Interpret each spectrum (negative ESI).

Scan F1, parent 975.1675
178.998: 12
271.025: 24
287.019: 30
315.015: 12
316.022: 100 (C15H8O8-•)
317.028: 18
332.017: 79 (C15H8O9-•)
333.023: 16
479.083: 71 (C21H19O13-)
495.078: 75 (C21H19O14-)
Call: Ion formula probably C42H39O27-. (p = 0.82). Collision energy 27.5.

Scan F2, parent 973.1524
125.023: 20
151.003: 32
169.014: 25 (C7H5O5-)
178.998: 42
316.022: 39 (C15H8O8-•)
393.025: 26
479.081: 33
527.028: 27
569.036: 100
767.113: 29
Call: Ion formula probably C42H37O27-. (p = 0.55). Collision energy 27.5.

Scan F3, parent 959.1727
151.003: 43
178.998: 74
271.024: 17
287.020: 26
316.022: 46 (C15H8O8-•)
331.009: 52
332.017: 44 (C15H8O9-•)
463.088: 60 (C21H19O12-)
479.083: 57 (C21H19O13-)
495.078: 100 (C21H19O14-)
Call: Ion formula probably C42H39O26-. (p = 0.82). Collision energy 27.5.

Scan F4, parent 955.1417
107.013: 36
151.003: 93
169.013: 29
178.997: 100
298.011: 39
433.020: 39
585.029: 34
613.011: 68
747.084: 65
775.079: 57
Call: Ion formula probably C42H35O26-. Collision energy 27.5.

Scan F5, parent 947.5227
71.013: 16
89.023: 15
101.023: 11
125.023: 8
197.118: 100 (C11H17O3-)
277.217: 47 (C18H29O2-)
379.124: 17 (C15H23O11-)
397.135: 42 (C15H25O12-)
577.251: 11 (C26H41O14-)
595.261: 8 (C26H43O15-)
Call: Ion formula probably C47H79O19-. (p = 0.78). Collision energy 27.5.

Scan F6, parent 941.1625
151.003: 31
178.998: 38
271.025: 24
287.020: 42
316.022: 68 (C15H8O8-•)
317.029: 25
331.009: 25
463.088: 100 (C21H19O12-)
477.068: 58 (C21H17O13-)
478.074: 23
Call: Ion formula probably C42H37O25-. (p = 0.80). Collision energy 27.5.

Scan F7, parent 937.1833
125.023: 100
137.023: 16
161.023: 16
169.013: 15
175.039: 16
177.018: 68 (C9H5O4-)
285.040: 32 (C15H9O6-)
423.072: 60 (C22H15O9-)
573.103: 14 (C30H21O12-)
591.114: 27 (C30H23O13-)
Call: C47H37O21-; most likely C47H38O21 as [M-H]-. No structure assigned. (p = 0.78). Collision energy 27.5.

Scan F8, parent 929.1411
111.008: 23
125.023: 88
139.003: 30
141.018: 42
153.018: 16
169.013: 100 (C7H5O5-)
177.019: 50 (C9H5O4-)
301.035: 33 (C15H9O7-)
319.046: 81 (C15H11O8-)
471.057: 29 (C22H15O12-)
Call: Ion formula probably C44H33O23-. (p = 0.80). Collision energy 27.5.
Chance of each structure for C44H34O23 [M-H]-: O=C(OC1Cc2c(O)cc(O)cc2OC1C1=CC(=O)C2(O)C3C(C4Oc5cc(O)cc(O)c5CC4OC(=O)c4cc(O)c(O)c(O)c4)=CC(=O)C4(O)C1C2(O)OC34O)c1cc(O)c(O)c(O)c1 0.07; O=C(OC1Cc2c(O)cc(O)cc2OC1C1=CC(=O)C2(O)Oc3c(O)c(O)cc(C4Oc5cc(O)cc(O)c5CC4OC(=O)c4cc(O)c(O)c(O)c4)c3C1C2(O)O)c1cc(O)c(O)c(O)c1 0.04; something else 0.89

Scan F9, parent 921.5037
99.008: 20
119.049: 19
145.029: 56
207.102: 47 (C12H15O3-)
225.113: 68 (C12H17O4-)
243.124: 24 (C12H19O5-)
255.233: 59 (C16H31O2-)
605.247: 16 (C27H41O15-)
861.485: 100 (C43H73O17- (loss of C2H4O2))
862.489: 22
Call: Ion formula probably C45H77O19-. (p = 0.59). Collision energy 27.5.

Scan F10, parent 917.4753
71.013: 20
89.023: 15
101.023: 12
197.118: 49 (C11H17O3-)
209.118: 100 (C12H17O3-)
227.128: 15 (C12H19O4-)
291.196: 15 (C18H27O3-)
309.207: 89 (C18H29O4-)
397.135: 40 (C15H25O12-)
415.146: 17 (C15H27O13-)
Call: Ion formula probably C45H73O19-. (p = 0.63). Collision energy 27.5.

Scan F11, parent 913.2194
125.023: 58
161.023: 21
193.050: 14 (C10H9O4-)
227.034: 32 (C13H7O4-)
255.030: 43
284.033: 59 (C15H8O6-•)
285.040: 55 (C15H9O6-)
305.066: 18 (C15H13O7-)
431.098: 100 (C21H19O10-)
432.102: 11
Call: Ion formula probably C46H41O20-. (p = 0.56). Collision energy 27.5.

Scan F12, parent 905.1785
125.023: 36
169.013: 58 (C7H5O5-)
271.025: 27
289.072: 25 (C15H13O6-)
300.027: 42 (C15H8O7-•)
301.035: 17 (C15H9O7-)
316.022: 39 (C15H8O8-•)
441.083: 30 (C22H17O10-)
463.088: 100 (C21H19O12-)
464.092: 9
Call: Ion formula probably C43H37O22-. (p = 0.59). Collision energy 27.5.

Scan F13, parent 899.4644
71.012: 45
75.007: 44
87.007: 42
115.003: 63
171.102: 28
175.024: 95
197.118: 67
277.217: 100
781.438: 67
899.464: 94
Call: Ion formula probably C45H71O18-. Collision energy 27.5.

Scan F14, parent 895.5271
71.013: 17
89.023: 13
101.023: 14
113.024: 7 (C5H5O3-)
209.118: 100 (C12H17O3-)
227.128: 11 (C12H19O4-)
255.233: 53 (C16H31O2-)
379.125: 11 (C15H23O11-)
397.135: 41 (C15H25O12-)
415.147: 8 (C15H27O13-)
Call: Ion formula probably C44H79O18-. (p = 0.56). Collision energy 27.5.

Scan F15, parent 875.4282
71.013: 18
89.023: 18
101.023: 12
205.123: 9 (C13H17O2-)
211.133: 100 (C12H19O3-)
223.134: 79 (C13H19O3-)
397.135: 40 (C15H25O12-)
603.265: 12 (C28H43O14-)
609.276: 9 (C27H45O15-)
621.276: 13 (C28H45O15-)
Call: Ion formula probably C42H67O19-. (p = 0.63). Collision energy 27.5.

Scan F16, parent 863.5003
71.013: 15
89.023: 14
101.023: 12
113.023: 8
209.118: 100 (C12H17O3-)
227.128: 13 (C12H19O4-)
255.233: 54 (C16H31O2-)
379.125: 9 (C15H23O11-)
397.135: 40 (C15H25O12-)
415.145: 9 (C15H27O13-)
Call: Ion formula probably C43H75O17-. (p = 0.62). Collision energy 27.5.

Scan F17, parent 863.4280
71.013: 9
89.023: 8
101.023: 6
183.138: 8 (C11H19O2-)
211.133: 100 (C12H19O3-)
212.137: 5
379.124: 5
397.135: 20 (C15H25O12-)
591.266: 9 (C27H43O14-)
609.276: 10 (C27H45O15-)
Call: Ion formula probably C41H67O19-. (p = 0.62). Collision energy 27.5.

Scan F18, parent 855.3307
280.085: 34 (C16H12N2O3-•)
281.093: 51 (C16H13N2O3-)
295.109: 100 (C17H15N2O3-)
296.116: 57 (C17H16N2O3-•)
303.135: 63 (C16H19N2O4-)
633.256: 48
805.293: 31 (C40H45N4O14- (loss of CH6O2))
823.304: 44 (C40H47N4O15- (loss of CH4O))
837.320: 95 (C41H49N4O15- (loss of H2O))
855.331: 91 (precursor)
Call: Ion formula probably C41H51N4O16-. (p = 0.56). Collision energy 27.5.

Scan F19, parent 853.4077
71.013: 10
89.023: 8
101.023: 7
125.023: 6
201.113: 38 (C10H17O4-)
209.118: 100 (C12H17O3-)
210.121: 8
227.128: 16 (C12H19O4-)
397.135: 25 (C15H25O12-)
415.145: 7 (C15H27O13-)
Call: Ion formula probably C39H65O20-. (p = 0.58). Collision energy 27.5.

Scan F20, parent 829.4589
59.013: 15
171.102: 8
183.138: 7 (C11H19O2-)
209.118: 8 (C12H17O3-)
211.133: 100 (C12H19O3-)
212.137: 7
245.191: 6 (C17H25O-)
253.093: 10 (C9H17O8-)
289.181: 32 (C18H25O3-)
307.191: 28 (C18H27O4-)
Call: Ion formula probably C42H69O16-. (p = 0.61). Collision energy 27.5.

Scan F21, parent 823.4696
125.096: 30
171.102: 26 (C9H15O3-)
187.097: 16 (C9H15O4-)
211.133: 16 (C12H19O3-)
253.093: 31 (C9H17O8-)
255.233: 17 (C16H31O2-)
277.217: 72 (C18H29O2-)
309.207: 27 (C18H29O4-)
327.218: 100 (C18H31O5-)
823.469: 53 (precursor)
Call: Ion formula probably C40H71O17-. (p = 0.56). Collision energy 27.5.

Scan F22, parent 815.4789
59.012: 7
61.987: 18
75.007: 6
80.964: 6
211.133: 100 (C12H19O3-)
212.137: 7
253.093: 14 (C9H17O8-)
293.212: 60 (C18H29O3-)
294.216: 6
447.223: 10 (C21H35O10-)
Call: Ion formula probably C42H71O15-. (p = 0.64). Collision energy 27.5.

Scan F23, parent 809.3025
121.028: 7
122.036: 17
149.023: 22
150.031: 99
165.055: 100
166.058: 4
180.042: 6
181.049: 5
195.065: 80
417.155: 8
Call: By mass alone: 150.031 C6H4N3O2-, 122.036 C5H4N3O-. Collision energy 27.5.

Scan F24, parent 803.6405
473.363: 100 (C30H49O4-)
474.366: 17
Call: Ion formula probably C49H87O8-. (p = 0.59). Collision energy 27.5.

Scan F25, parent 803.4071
59.012: 11
71.012: 9
89.023: 8
101.023: 7
183.138: 7 (C11H19O2-)
211.133: 100 (C12H19O3-)
212.137: 6
397.135: 20 (C15H25O12-)
415.146: 5 (C15H27O13-)
609.277: 4 (C27H45O15- (loss of C12H18O2))
Call: C39H63O17-; most likely C39H64O17 as [M-H]-. No structure assigned. (p = 0.87). Collision energy 27.5.

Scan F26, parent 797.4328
59.013: 15
71.013: 5
183.138: 7
209.118: 13 (C12H17O3-)
211.133: 100 (C12H19O3-)
212.137: 8
245.190: 6 (C17H25O-)
253.093: 9 (C9H17O8-)
289.181: 25 (C18H25O3-)
307.191: 29 (C18H27O4-)
Call: Ion formula probably C41H65O15-. (p = 0.76). Collision energy 27.5.

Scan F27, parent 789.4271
71.013: 39
96.959: 26
171.102: 74 (C9H15O3-)
201.113: 22 (C10H17O4-)
207.102: 19 (C12H15O3-)
209.118: 100 (C12H17O3-)
211.133: 28 (C12H19O3-)
225.113: 42 (C12H17O4-)
253.093: 33 (C9H17O8-)
327.217: 89 (C18H31O5-)
Call: Ion formula probably C39H65O16-. (p = 0.81). Collision energy 27.5.

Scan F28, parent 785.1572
87.008: 8
115.003: 11
175.024: 12 (C6H7O6-)
271.025: 31
287.020: 18
316.022: 100 (C15H8O8-•)
317.029: 20
463.088: 20 (C21H19O12-)
609.125: 86 (C30H25O14- (loss of C6H8O6))
610.128: 14
Call: C36H33O20-; most likely C36H34O20 as [M-H]-. No structure assigned. (p = 0.76). Collision energy 27.5.

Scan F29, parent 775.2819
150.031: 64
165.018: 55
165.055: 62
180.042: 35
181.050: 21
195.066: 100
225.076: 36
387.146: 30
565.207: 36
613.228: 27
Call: By mass alone: 150.031 C6H4N3O2-. Collision energy 27.5.

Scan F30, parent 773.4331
171.102: 17 (C9H15O3-)
209.118: 100 (C12H17O3-)
210.121: 7
211.133: 8 (C12H19O3-)
227.128: 14 (C12H19O4-)
235.082: 8 (C9H15O7-)
253.093: 19 (C9H17O8-)
309.207: 7 (C18H29O4-)
327.218: 58 (C18H31O5-)
328.221: 6
Call: Ion formula probably C39H65O15-. (p = 0.59). Collision energy 27.5.

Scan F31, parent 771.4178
71.013: 33
96.959: 38
171.102: 52
201.112: 24 (C10H17O4-)
209.118: 39 (C12H17O3-)
211.133: 100 (C12H19O3-)
225.113: 32 (C12H17O4-)
253.093: 32 (C9H17O8-)
309.207: 38 (C18H29O4-)
341.233: 54 (C19H33O5-)
Call: Ion formula probably C39H63O15-. (p = 0.59). Collision energy 27.5.

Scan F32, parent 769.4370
59.012: 4
83.049: 4
111.080: 5
209.118: 100 (C12H17O3-)
210.121: 5
227.128: 14 (C12H19O4-)
253.093: 10 (C9H17O8-)
291.197: 65 (C18H27O3-)
292.200: 6
527.287: 4
Call: Tentatively the lipid MGDG 31:5;O4 (C40H66O14, [M-H]-). (p = 0.51). Collision energy 27.5.

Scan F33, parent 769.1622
87.007: 36
115.003: 51
175.024: 92 (C6H7O6-)
255.030: 22
271.025: 42
300.027: 87 (C15H8O7-•)
301.035: 60 (C15H9O7-)
447.093: 44 (C21H19O11-)
593.130: 100 (C30H25O13- (loss of C6H8O6))
594.133: 19
Call: C36H33O19-; most likely C36H34O19 as [M-H]-. No structure assigned. Class: Flavonoids. (p = 0.77). Collision energy 27.5.

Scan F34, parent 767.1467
125.023: 23
177.019: 31 (C9H5O4-)
243.029: 58 (C13H7O5-)
271.024: 19
287.020: 23
316.022: 37 (C15H8O8-•)
447.093: 33 (C21H19O11-)
463.088: 47 (C21H19O12-)
599.104: 100 (C28H23O15- (loss of C8H8O4))
767.148: 24 (precursor)
Call: Ion formula probably C36H31O19-. (p = 0.53). Collision energy 27.5.

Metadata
Species named by the depositors: Morella rubra
Instrument: Q Exactive
Project: Reference metabolome of Morella rubra, several tissues, redundant spectra removed
